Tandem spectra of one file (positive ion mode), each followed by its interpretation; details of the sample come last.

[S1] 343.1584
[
105.036: 986 (C7H5O+)
106.037: 100
163.077: 1000 (C10H11O2+ (C10H12O3 lost))
164.082: 194
197.018: 41
207.057: 41
233.075: 34
251.083: 43
340.725: 46
341.271: 45
]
Tentatively Di(propylene glycol) dibenzoate, CC(COCC(C)OC(=O)c1ccccc1)OC(=O)c1ccccc1 (C20H22O5, [M+H]+). Class: Benzene and substituted derivatives. (p = 0.60). Elutes at 446 s.
Candidates for C20H22O5 [M+H]+, with the chance of each: Di(propylene glycol) dibenzoate, CC(COCC(C)OC(=O)c1ccccc1)OC(=O)c1ccccc1 0.60; 2-(2-benzoyloxypropoxy)propyl benzoate, CC(COC(=O)c1ccccc1)OCC(C)OC(=O)c1ccccc1 0.11; 3-(3-benzoyloxypropoxy)propyl benzoate, O=C(OCCCOCCCOC(=O)c1ccccc1)c1ccccc1 0.10; 2-(1-benzoyloxypropan-2-yloxy)propyl benzoate, CC(COC(=O)c1ccccc1)OC(C)COC(=O)c1ccccc1 0.09; not listed 0.10

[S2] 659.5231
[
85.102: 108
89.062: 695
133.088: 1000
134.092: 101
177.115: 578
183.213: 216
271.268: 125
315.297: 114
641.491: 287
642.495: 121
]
Fragments with one fitting formula: 89.062 C4H9O2+, 85.102 C6H13+. Candidate ion formulas, none certain: C36H71N2O8+ (82% of fragment height). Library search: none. Elutes at 448 s.

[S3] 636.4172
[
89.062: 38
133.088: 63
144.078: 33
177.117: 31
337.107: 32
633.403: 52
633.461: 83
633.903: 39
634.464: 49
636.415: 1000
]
Ion formula probably C28H62NO14+. This spectrum alone may not be enough to confirm it. Elutes at 467 s.

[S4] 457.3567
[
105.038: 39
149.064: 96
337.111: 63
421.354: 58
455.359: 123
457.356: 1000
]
Ion formula probably C30H47O3+. The selected precursor is its M+2 isotope peak. Elutes at 484 s.

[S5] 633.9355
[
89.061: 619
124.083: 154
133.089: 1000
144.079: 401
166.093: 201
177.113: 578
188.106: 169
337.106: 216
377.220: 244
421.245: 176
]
Fragments with one fitting formula: 89.061 C4H9O2+. No formula scored well. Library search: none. Elutes at 467 s.

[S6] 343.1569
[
88.078: 78
105.035: 1000 (C7H5O+)
106.038: 80
163.077: 882 (C10H11O2+ (C10H12O3 lost))
340.360: 173
341.271: 114
341.363: 258
]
Tentatively Di(propylene glycol) dibenzoate, CC(COCC(C)OC(=O)c1ccccc1)OC(=O)c1ccccc1 (C20H22O5, [M+H]+). Class: Benzene and substituted derivatives. (p = 0.58). Elutes at 569 s.
Candidates for C20H22O5 [M+H]+, with the chance of each: Di(propylene glycol) dibenzoate, CC(COCC(C)OC(=O)c1ccccc1)OC(=O)c1ccccc1 0.58; 2-(2-benzoyloxypropoxy)propyl benzoate, CC(COC(=O)c1ccccc1)OCC(C)OC(=O)c1ccccc1 0.11; 3-(3-benzoyloxypropoxy)propyl benzoate, O=C(OCCCOCCCOC(=O)c1ccccc1)c1ccccc1 0.10; 2-(1-benzoyloxypropan-2-yloxy)propyl benzoate, CC(COC(=O)c1ccccc1)OC(C)COC(=O)c1ccccc1 0.09; not listed 0.12

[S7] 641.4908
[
89.063: 41
133.088: 58 (C6H13O3+)
325.203: 1000 (C18H29O5+)
326.208: 161
337.110: 604
338.113: 147
]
Ion formula probably C33H69O11+. A better scan would help confirm this. (p = 0.81). Elutes at 447 s.

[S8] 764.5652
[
108.088: 73
115.077: 63 (C6H11O2+)
117.093: 127 (C6H13O2+)
157.123: 102 (C9H17O2+)
175.135: 75 (C9H19O3+)
184.075: 1000
185.079: 165
233.177: 75 (C12H25O4+)
337.111: 54
761.598: 78
]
Ion C44H79NO7P+, likely [M+H]+ of C44H78NO7P; structure open. Class: Glycerophospholipids. (p = 0.79). Elutes at 581 s.

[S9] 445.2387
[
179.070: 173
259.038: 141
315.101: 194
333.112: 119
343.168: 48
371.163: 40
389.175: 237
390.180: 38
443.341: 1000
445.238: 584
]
Ion formula probably C20H39NaO7P+. A better scan would help confirm this. Elutes at 449 s.

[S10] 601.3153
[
179.071: 120
259.037: 145
315.101: 387
316.105: 70
337.108: 69
365.140: 121
499.248: 117
527.246: 106 (C24H41NaO9P+ (C4H10O lost))
545.250: 178 (C24H43NaO10P+ (C4H8 lost))
601.320: 1000 (C28H51NaO10P+ (precursor))
]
Ion C28H51NaO10P+, likely [M+Na]+ of C28H51O10P; structure open. A better scan would help confirm this. (p = 0.77). Elutes at 496 s.

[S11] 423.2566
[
134.987: 110 (C3H4O4P+)
152.997: 440 (C3H6O5P+)
162.982: 346 (C4H4O5P+)
180.992: 1000 (C4H6O6P+)
181.997: 40
199.002: 143
237.055: 38
]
Tentatively dibutyl 2-dibutoxyphosphorylbutanedioate, CCCCOC(=O)CC(C(=O)OCCCC)P(=O)(OCCCC)OCCCC (C20H39O7P, [M+H]+). A better scan would help confirm this. (p = 0.53). Elutes at 451 s.
Candidates for C20H39O7P [M+H]+, with the chance of each: dibutyl 2-dibutoxyphosphorylbutanedioate, CCCCOC(=O)CC(C(=O)OCCCC)P(=O)(OCCCC)OCCCC 0.53; not listed 0.47

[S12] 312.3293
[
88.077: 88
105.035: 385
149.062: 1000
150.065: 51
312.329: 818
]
The ion is C20H42NO+. A better scan would help confirm this. Elutes at 534 s.

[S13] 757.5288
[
117.091: 38
157.107: 46
175.134: 53 (C9H19O3+)
184.075: 998
186.127: 59 (C11H17NNa+)
337.110: 49
447.298: 64
505.337: 44
563.381: 44
757.528: 1000 (C42H75N2NaO6P+ (precursor))
]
Ion formula probably C42H75N2NaO6P+. This ion alone may not settle the call. (p = 0.84). Elutes at 566 s.

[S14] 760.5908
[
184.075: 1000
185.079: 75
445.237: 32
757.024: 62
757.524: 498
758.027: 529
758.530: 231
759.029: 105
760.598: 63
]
Ion formula probably C42H83NO8P+. Some main peaks are unassigned, so the spectrum may be mixed. Elutes at 570 s.

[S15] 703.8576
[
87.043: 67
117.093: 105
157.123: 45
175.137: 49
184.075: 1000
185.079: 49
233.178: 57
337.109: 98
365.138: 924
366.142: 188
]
Fragments with one fitting formula: 117.093 C6H13O2+, 87.043 C4H7O2+. No formula scored well. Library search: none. Elutes at 570 s.

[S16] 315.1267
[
105.035: 318 (C7H5O+)
149.062: 1000 (C9H9O2+ (C9H10O3 lost))
150.066: 126
]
Likely Diethylene glycol dibenzoate, O=C(OCCOCCOC(=O)c1ccccc1)c1ccccc1 or a close isomer (C18H18O5, [M+H]+). (p = 0.89). Elutes at 492 s.
Candidates for C18H18O5 [M+H]+, with the chance of each: Diethylene glycol dibenzoate, O=C(OCCOCCOC(=O)c1ccccc1)c1ccccc1 0.44; not listed 0.56

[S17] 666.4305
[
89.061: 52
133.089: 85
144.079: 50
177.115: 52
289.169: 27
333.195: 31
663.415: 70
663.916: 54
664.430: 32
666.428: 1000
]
Fragments with one fitting formula: 89.061 C4H9O2+. No formula scored well. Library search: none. Elutes at 428 s.

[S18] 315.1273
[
105.035: 433 (C7H5O+)
106.039: 32
149.062: 1000 (C9H9O2+ (C9H10O3 lost))
150.065: 106
]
Likely Diethylene glycol dibenzoate, O=C(OCCOCCOC(=O)c1ccccc1)c1ccccc1 or a close isomer (C18H18O5, [M+H]+). (p = 0.89). Elutes at 459 s.
Candidates for C18H18O5 [M+H]+, with the chance of each: Diethylene glycol dibenzoate, O=C(OCCOCCOC(=O)c1ccccc1)c1ccccc1 0.45; not listed 0.55

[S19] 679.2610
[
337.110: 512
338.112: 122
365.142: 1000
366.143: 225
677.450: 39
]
Candidate ion formulas, none certain: C33H43O15+ (94% of fragment height). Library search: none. Elutes at 438 s.

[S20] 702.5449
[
89.062: 544 (C4H9O2+)
133.088: 1000 (C6H13O3+)
177.116: 669
183.213: 195 (C13H27+)
337.107: 202
365.141: 763
407.066: 725
503.311: 248 (C22H47O12+ (C13H29N lost))
685.518: 376 (C35H73O12+ (NH3 lost))
702.547: 471 (C35H76NO12+ (precursor))
]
Ion formula probably C35H76NO12+. (p = 0.63). Elutes at 439 s.

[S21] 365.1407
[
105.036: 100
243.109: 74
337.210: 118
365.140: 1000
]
Ion formula probably C20H22NaO5+. A better scan would help confirm this. Elutes at 486 s.

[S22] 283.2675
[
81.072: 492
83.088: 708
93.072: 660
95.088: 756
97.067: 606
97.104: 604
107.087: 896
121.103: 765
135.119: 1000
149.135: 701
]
Fragments with one fitting formula: 97.104 C7H13+, 95.088 C7H11+, 83.088 C6H11+, 81.072 C6H9+. No formula scored well. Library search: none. Elutes at 431 s.

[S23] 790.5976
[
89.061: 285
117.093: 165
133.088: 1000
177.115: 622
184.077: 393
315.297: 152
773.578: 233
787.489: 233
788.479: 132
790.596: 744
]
Neutral losses: NH3 to 773.578. Fragments with one fitting formula: 89.061 C4H9O2+. No formula scored well. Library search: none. Elutes at 446 s.

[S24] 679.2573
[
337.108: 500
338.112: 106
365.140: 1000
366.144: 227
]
Candidate ion formulas, none certain: C33H43O15+ (100% of fragment height); C28H43N2O17+ (100% of fragment height). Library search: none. Elutes at 533 s.

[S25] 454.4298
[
138.129: 565 (C9H16N+)
149.062: 143
166.125: 300 (C10H16NO+)
184.135: 598 (C10H18NO2+)
268.300: 188 (C18H38N+ (C10H18O3 lost))
270.318: 1000 (C18H40N+ (C10H16O3 lost))
271.322: 211
408.422: 334 (C27H54NO+ (CH2O2 lost))
436.417: 267 (C28H54NO2+ (H2O lost))
437.423: 79
]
Tentatively 10-(octadecylamino)-10-oxodecanoic acid, CCCCCCCCCCCCCCCCCCNC(=O)CCCCCCCCC(=O)O or a related isomer (C28H55NO3, [M+H]+). A better scan would help confirm this. (p = 0.63). Elutes at 553 s.
Candidates for C28H55NO3 [M+H]+, with the chance of each: 10-(octadecylamino)-10-oxodecanoic acid, CCCCCCCCCCCCCCCCCCNC(=O)CCCCCCCCC(=O)O 0.63; not listed 0.37

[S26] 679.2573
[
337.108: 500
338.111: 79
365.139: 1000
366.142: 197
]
Candidate ion formulas, none certain: C33H43O15+ (100% of fragment height); C28H43N2O17+ (100% of fragment height); C31H44NaO15+ (100% of fragment height). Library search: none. Elutes at 566 s.

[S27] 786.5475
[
117.091: 46 (C6H13O2+)
175.133: 38 (C9H19O3+)
184.075: 318
337.104: 58
389.253: 74
447.296: 69
505.340: 41
621.428: 50
679.467: 47
786.547: 1000 (C44H78NNaO7P+ (precursor))
]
Ion formula probably C44H78NNaO7P+. This ion alone may not settle the call. (p = 0.75). Elutes at 578 s.

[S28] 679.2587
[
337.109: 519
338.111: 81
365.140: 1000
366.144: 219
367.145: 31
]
Candidate ion formulas, none certain: C33H43O15+ (100% of fragment height); C31H44NaO15+ (100% of fragment height). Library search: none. Elutes at 502 s.

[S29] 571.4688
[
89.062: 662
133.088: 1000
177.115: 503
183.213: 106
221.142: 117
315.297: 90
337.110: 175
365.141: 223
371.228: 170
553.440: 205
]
Fragments with one fitting formula: 89.062 C4H9O2+. No formula scored well. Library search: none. Elutes at 449 s.

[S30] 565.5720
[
281.297: 216 (C18H37N2+)
282.282: 1000 (C18H36NO+)
283.286: 289
299.308: 282 (C18H39N2O+)
309.331: 247 (C20H41N2+)
310.313: 950 (C20H40NO+)
311.318: 249
327.339: 368 (C20H43N2O+)
337.103: 171
565.571: 114 (C36H73N2O2+ (precursor))
]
Likely N-[2-(hexadecanoylamino)ethyl]octadecanamide, CCCCCCCCCCCCCCCCCC(=O)NCCNC(=O)CCCCCCCCCCCCCCC or a close isomer (C36H72N2O2, [M+H]+). Class: Fatty Acyls. (p = 0.73). Elutes at 563 s.
Candidates for C36H72N2O2 [M+H]+, with the chance of each: N-[2-(hexadecanoylamino)ethyl]octadecanamide, CCCCCCCCCCCCCCCCCC(=O)NCCNC(=O)CCCCCCCCCCCCCCC 0.73; not listed 0.27

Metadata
Organism: Homo sapiens
Acquired on: maXis
Preparation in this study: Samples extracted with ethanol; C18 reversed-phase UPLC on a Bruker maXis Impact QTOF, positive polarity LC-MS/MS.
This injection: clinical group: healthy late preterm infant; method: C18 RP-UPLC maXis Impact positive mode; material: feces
